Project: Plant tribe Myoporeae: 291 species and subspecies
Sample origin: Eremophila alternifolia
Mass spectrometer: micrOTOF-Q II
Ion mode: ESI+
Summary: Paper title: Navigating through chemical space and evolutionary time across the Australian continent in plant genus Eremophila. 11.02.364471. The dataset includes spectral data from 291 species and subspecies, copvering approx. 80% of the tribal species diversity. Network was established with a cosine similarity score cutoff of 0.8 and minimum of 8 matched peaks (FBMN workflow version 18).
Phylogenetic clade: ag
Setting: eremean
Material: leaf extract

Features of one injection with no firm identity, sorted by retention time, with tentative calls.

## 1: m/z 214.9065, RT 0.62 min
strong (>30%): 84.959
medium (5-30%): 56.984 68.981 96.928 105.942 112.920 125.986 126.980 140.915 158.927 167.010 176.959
Reads as inorganic or metal-containing ion. (p = 0.80)

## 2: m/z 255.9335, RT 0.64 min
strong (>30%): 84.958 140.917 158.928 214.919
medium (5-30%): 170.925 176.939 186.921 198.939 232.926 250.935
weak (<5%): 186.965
Reads as inorganic or metal-containing ion. (p = 0.80)

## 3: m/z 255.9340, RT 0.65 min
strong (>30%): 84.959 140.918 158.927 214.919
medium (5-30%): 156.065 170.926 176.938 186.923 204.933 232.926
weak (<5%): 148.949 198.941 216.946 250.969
Reads as inorganic or metal-containing ion. (p = 0.80)

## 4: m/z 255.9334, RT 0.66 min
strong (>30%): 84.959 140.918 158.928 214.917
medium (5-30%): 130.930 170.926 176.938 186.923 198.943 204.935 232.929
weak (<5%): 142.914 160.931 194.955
Reads as inorganic or metal-containing ion. (p = 0.80)

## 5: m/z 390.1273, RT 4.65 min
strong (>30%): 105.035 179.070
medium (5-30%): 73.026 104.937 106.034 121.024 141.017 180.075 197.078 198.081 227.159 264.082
Reads as metal adduct ion. (p = 0.56)

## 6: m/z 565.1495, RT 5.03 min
strong (>30%): 379.085 [C14H19O12+] 397.093 409.090 427.102 [C22H19O9+] 445.109 [C22H21O10+] 499.121 [C25H23O11+ (loss of CH6O3)] 511.120 [C26H23O11+ (loss of 3 H2O)] 529.133 [C26H25O12+ (loss of 2 H2O)] 547.145 [C26H27O13+ (loss of H2O)]
medium (5-30%): 457.108 [C23H21O10+] 469.109 [C24H21O10+ (loss of C2H8O4)] 481.117 [C25H21O10+ (loss of CH8O4)] 512.128 530.137
Likely formula C26H28O14 ([M+H]+, ion C26H29O14+). A better scan would help confirm this. (p = 0.92)

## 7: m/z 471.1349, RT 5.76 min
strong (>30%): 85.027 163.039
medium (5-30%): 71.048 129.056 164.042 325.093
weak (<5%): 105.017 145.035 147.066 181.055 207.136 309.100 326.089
Reads as metal adduct ion. (p = 0.58)

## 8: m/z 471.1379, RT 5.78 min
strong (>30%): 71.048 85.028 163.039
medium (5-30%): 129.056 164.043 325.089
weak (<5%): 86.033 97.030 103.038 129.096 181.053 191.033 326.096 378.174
Reads as metal adduct ion. (p = 0.58)

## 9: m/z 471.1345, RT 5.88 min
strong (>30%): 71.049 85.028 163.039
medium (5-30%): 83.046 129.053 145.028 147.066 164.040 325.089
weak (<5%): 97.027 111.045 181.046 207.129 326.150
Reads as metal adduct ion. (p = 0.58)

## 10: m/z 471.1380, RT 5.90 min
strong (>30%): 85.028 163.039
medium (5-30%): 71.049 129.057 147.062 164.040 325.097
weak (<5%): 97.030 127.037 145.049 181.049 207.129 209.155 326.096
Reads as metal adduct ion. (p = 0.58)

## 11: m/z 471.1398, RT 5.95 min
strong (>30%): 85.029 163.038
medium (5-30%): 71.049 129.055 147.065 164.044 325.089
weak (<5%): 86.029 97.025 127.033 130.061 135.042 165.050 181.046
Reads as metal adduct ion. (p = 0.58)

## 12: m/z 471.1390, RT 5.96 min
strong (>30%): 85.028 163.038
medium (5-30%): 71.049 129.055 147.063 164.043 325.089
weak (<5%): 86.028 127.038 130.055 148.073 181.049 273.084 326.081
Reads as metal adduct ion. (p = 0.58)

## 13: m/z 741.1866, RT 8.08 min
strong (>30%): 177.055 [C10H9O3+] 427.103 [C22H19O9+] 741.197
medium (5-30%): 178.057 409.086 [C11H21O16+] 428.103 445.112 [C22H21O10+] 603.161 [C25H31O17+] 651.183 687.174 [C29H35O19+ (loss of C3H2O)] 705.165 [C32H33O18+ (loss of 2 H2O)] 706.170 723.195 724.209
Ion formula probably C32H37O20+. (p = 0.64)

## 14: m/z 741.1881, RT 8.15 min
strong (>30%): 177.054 [C10H9O3+] 427.103 741.199
medium (5-30%): 178.055 409.093 428.104 445.113 511.125 657.164 [C28H33O18+ (loss of C4H4O2)] 687.171 [C29H35O19+ (loss of C3H2O)] 705.175 706.180 723.194 724.194
Ion formula probably C32H37O20+. (p = 0.64)

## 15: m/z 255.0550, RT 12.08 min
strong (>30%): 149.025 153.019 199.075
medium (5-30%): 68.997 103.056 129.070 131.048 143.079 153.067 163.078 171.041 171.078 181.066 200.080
Likely calcium adduct ion: CaC10H15O5+. (p = 0.51)

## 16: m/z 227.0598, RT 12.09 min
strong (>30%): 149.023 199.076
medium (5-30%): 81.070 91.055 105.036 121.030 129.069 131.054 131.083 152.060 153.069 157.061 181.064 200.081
Likely calcium adduct ion: CaC9H15O4+. (p = 0.57)

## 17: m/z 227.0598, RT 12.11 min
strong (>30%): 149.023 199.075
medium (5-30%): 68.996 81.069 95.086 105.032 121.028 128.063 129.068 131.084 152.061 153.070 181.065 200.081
Likely calcium adduct ion: CaC9H15O4+. (p = 0.57)

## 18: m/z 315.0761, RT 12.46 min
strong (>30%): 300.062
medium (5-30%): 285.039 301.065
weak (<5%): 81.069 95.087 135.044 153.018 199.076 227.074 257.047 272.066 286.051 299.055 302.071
Reads as metal adduct ion. (p = 0.62)

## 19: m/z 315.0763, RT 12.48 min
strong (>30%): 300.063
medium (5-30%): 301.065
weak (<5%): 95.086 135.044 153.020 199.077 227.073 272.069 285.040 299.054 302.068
Reads as metal adduct ion. (p = 0.62)

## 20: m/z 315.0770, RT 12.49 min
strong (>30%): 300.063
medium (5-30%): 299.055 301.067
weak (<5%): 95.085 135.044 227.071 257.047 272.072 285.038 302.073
Reads as metal adduct ion. (p = 0.62)

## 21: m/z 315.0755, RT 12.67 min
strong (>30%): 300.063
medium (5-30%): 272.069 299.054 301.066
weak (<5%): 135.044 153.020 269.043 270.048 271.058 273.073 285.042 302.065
Reads as metal adduct ion. (p = 0.62)

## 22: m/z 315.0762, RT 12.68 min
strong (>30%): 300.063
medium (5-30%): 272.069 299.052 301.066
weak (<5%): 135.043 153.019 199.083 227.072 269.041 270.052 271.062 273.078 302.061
Reads as metal adduct ion. (p = 0.62)

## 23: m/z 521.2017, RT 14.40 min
strong (>30%): 401.156 [C22H25O7+]
medium (5-30%): 81.067 137.132 [C10H17+] 138.133 165.128 [C11H17O+] 183.133 299.087 321.072 365.061 383.159 402.167 475.203 476.212 503.226
Ion formula probably C26H33O11+. (p = 0.57)

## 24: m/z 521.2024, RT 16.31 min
strong (>30%): 165.127 [C11H17O+]
medium (5-30%): 69.064 81.069 [C6H9+] 85.063 [C5H9O+] 107.085 [C8H11+] 137.133 [C10H17+] 147.116 [C11H15+] 163.109 166.132 225.054 [C14H9O3+] 285.069 339.080 503.214 521.210
Ion formula probably C26H33O11+. (p = 0.57)

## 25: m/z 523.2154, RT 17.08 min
strong (>30%): 137.131 [C10H17+] 165.128 [C11H17O+]
medium (5-30%): 81.070 [C6H9+] 95.083 109.102 [C8H13+] 138.134 147.118 [C11H15+] 166.130 183.137 [C11H19O2+] 184.068 323.089 324.091 475.209 505.227
Ion formula probably C26H35O11+. (p = 0.61)

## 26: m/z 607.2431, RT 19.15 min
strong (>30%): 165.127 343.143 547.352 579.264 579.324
Ion formula probably C32H40NaO10+. A better scan would help confirm this.

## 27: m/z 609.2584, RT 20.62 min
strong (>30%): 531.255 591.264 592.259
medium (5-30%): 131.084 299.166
Ion formula probably C32H42NaO10+. A better scan would help confirm this.

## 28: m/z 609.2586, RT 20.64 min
strong (>30%): 591.263 [C32H40NaO9+ (loss of H2O)] 592.263
medium (5-30%): 77.872 219.150 516.808 531.237 559.231 593.261
Ion formula probably C32H42NaO10+. A better scan would help confirm this. (p = 0.73)

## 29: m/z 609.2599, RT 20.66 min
strong (>30%): 591.256 [C32H40NaO9+ (loss of H2O)] 592.255
medium (5-30%): 531.247 560.240 593.290
Ion formula probably C32H42NaO10+. A better scan would help confirm this. (p = 0.75)
